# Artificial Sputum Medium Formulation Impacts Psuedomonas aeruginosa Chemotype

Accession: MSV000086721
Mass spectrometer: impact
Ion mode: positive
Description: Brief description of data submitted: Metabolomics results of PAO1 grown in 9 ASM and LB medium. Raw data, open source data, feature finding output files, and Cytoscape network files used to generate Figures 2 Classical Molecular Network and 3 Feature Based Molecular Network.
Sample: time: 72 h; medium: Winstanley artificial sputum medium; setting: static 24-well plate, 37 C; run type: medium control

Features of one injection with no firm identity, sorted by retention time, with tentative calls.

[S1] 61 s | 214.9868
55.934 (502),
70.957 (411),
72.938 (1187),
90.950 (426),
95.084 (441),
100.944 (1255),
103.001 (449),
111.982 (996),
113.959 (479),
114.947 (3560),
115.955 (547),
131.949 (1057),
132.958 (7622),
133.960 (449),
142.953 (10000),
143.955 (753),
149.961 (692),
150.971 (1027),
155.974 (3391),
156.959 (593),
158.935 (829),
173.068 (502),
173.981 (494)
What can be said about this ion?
Reads as inorganic or metal-containing ion.

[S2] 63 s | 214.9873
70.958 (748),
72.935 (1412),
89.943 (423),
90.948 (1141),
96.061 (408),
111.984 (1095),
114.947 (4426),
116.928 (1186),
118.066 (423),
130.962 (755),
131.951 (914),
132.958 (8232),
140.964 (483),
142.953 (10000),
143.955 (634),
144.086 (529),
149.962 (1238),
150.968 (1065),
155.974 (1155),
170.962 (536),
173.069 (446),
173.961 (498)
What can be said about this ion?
Reads as inorganic or metal-containing ion.

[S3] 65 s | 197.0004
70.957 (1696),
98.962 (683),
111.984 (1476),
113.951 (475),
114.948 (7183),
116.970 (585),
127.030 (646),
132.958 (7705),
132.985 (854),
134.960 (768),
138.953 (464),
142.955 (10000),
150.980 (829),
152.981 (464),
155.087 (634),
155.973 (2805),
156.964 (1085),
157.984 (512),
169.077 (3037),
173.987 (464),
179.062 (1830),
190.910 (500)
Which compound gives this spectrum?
Reads as inorganic or metal-containing ion.

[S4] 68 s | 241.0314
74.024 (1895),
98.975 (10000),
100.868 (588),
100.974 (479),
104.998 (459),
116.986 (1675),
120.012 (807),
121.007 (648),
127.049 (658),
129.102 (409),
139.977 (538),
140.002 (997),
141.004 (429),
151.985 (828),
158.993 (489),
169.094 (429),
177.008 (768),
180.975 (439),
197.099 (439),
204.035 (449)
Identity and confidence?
Best ion formula, uncertain: C6H13N2O4S2+. A better scan would help confirm this.

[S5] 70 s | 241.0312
73.029 (403) C3H5O2+,
74.005 (850) C2H4NS+,
98.975 (10000) H3O4S+,
102.965 (678),
103.056 (446),
116.985 (1296),
117.052 (489),
120.013 (944),
122.026 (833) C3H8NO2S+,
127.048 (1030),
140.001 (901) C2H6NO4S+,
151.982 (773) C3H6NO2S2+ loss of C3H7NO2,
159.011 (515) C6H7O3S+ loss of H6N2OS
What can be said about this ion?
[M+H]+ of C6H12N2O4S2, probably Cystine, NC(CSSCC(N)C(=O)O)C(=O)O. Class: Carboxylic acids and derivatives.
Ranked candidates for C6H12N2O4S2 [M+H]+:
  Cystine, NC(CSSCC(N)C(=O)O)C(=O)O (0.88)
  not listed (0.12)

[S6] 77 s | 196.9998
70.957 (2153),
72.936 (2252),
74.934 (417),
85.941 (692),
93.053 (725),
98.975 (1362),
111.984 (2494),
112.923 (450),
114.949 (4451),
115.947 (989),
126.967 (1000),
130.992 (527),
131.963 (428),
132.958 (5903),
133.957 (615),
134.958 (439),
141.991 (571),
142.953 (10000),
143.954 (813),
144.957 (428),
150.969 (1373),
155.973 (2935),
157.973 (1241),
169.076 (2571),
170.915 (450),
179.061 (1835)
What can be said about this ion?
Reads as inorganic or metal-containing ion.

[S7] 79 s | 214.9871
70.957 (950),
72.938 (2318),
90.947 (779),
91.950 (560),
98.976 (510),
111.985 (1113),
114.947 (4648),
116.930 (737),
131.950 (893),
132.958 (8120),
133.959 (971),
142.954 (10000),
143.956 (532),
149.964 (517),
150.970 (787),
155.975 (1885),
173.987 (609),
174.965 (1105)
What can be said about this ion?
Reads as inorganic or metal-containing ion.

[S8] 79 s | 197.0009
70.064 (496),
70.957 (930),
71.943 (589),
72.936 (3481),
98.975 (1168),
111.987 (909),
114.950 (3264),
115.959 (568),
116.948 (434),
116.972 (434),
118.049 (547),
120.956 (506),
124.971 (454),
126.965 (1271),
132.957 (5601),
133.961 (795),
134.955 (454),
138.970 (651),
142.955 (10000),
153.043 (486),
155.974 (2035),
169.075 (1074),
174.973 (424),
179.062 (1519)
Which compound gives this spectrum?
Reads as inorganic or metal-containing ion.

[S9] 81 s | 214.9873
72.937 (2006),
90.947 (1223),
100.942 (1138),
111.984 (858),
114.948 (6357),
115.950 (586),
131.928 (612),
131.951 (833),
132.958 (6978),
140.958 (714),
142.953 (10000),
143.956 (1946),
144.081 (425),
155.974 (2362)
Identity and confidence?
Reads as inorganic or metal-containing ion.

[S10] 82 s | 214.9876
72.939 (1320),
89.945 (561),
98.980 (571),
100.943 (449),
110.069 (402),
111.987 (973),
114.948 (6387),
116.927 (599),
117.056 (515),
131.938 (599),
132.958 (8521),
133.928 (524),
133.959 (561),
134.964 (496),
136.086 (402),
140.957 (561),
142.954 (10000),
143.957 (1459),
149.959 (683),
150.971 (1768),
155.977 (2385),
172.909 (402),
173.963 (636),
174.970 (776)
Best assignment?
Reads as inorganic or metal-containing ion.

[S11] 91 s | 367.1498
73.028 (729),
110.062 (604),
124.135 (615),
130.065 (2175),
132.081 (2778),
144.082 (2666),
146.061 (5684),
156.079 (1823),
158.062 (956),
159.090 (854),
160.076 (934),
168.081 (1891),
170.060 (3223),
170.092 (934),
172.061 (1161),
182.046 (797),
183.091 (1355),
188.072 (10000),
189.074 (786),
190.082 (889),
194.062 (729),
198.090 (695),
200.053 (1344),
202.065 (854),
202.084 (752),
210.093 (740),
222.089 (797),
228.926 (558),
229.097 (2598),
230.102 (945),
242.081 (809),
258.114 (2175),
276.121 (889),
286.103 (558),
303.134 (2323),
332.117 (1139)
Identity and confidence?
[M+H]+ of C17H22N2O7; best candidate, uncertain: 1-beta-D-Glucopyranosyl-L-tryptophan, NC(Cc1cn(C2OC(CO)C(O)C(O)C2O)c2ccccc12)C(=O)O.

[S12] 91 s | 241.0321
75.007 (409) C2H3O3+,
98.975 (10000) H3O4S+,
102.984 (521),
109.029 (409) C6H5O2+,
116.988 (460),
120.011 (1869) C3H6NO2S+,
136.033 (643),
156.067 (419),
158.998 (1205) C5H5NO3S+•,
173.085 (409),
180.102 (776)
Which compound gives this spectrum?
[M+H]+ of C6H12N2O4S2; best candidate, uncertain: Cystine, NC(CSSCC(N)C(=O)O)C(=O)O. A better scan would help confirm this.
Ranked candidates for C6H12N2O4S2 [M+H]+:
  Cystine, NC(CSSCC(N)C(=O)O)C(=O)O (0.58)
  not listed (0.42)

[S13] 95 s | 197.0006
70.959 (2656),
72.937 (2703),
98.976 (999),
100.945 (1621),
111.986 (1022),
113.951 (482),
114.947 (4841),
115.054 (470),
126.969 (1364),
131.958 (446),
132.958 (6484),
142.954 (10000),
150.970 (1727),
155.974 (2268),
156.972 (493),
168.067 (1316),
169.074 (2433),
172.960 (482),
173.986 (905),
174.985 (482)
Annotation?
Reads as inorganic or metal-containing ion.

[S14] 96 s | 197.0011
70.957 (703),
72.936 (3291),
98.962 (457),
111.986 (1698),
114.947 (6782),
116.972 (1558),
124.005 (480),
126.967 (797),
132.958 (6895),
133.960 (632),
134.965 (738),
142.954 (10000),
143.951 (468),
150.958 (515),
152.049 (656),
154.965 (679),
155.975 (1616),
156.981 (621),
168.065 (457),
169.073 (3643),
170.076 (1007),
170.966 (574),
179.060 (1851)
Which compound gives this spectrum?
Reads as inorganic or metal-containing ion.

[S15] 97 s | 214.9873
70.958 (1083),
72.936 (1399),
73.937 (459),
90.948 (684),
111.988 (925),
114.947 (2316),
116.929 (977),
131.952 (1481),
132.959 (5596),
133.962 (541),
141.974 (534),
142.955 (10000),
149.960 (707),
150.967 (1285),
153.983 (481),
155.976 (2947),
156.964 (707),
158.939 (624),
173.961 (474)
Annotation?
Reads as inorganic or metal-containing ion.

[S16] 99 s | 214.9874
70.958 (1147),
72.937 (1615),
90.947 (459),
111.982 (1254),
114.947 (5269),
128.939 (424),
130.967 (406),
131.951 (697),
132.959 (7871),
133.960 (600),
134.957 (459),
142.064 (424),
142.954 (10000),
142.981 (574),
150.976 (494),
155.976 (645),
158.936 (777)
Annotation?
Reads as inorganic or metal-containing ion.
